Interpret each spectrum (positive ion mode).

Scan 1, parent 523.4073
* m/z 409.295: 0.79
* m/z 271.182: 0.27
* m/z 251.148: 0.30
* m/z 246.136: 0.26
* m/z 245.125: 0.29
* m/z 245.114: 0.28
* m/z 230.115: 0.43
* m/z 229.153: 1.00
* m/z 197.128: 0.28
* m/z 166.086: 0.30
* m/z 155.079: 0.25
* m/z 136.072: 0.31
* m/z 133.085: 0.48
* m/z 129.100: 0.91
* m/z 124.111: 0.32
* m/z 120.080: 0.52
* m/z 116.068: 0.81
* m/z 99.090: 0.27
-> Formula candidates: C30H55N2O5+, score 0.19. By mass alone: 116.068 C5H10NO2+, 99.090 C5H11N2+. Observed at 407 s.

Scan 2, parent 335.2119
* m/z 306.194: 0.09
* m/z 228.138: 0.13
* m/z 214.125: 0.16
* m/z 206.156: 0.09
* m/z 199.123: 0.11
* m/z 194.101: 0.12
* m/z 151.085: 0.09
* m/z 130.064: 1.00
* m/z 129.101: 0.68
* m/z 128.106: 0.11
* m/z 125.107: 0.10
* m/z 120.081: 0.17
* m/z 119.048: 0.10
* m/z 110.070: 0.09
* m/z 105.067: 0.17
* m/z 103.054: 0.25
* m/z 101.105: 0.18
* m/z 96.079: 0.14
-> By mass alone: 125.107 C7H13N2+, 101.105 C5H13N2+. Observed at 411 s.

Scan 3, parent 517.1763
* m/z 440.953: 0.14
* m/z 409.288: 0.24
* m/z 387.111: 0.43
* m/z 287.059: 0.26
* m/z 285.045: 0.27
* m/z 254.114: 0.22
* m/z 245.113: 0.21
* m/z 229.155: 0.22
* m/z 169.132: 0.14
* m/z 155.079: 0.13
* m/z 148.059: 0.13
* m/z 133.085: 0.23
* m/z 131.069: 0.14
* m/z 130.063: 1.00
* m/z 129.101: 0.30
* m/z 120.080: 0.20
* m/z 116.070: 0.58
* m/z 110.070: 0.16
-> By mass alone: 116.070 C5H10NO2+. Observed at 420 s.

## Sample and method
Organism or sample type: Xenorhabdus
Acquired on: impact
Preparation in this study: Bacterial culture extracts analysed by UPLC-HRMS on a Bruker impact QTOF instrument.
Study: Xenorhabdus Photorhabdus GoetheUni
Keywords: Xenorhabdus, Photorhabus
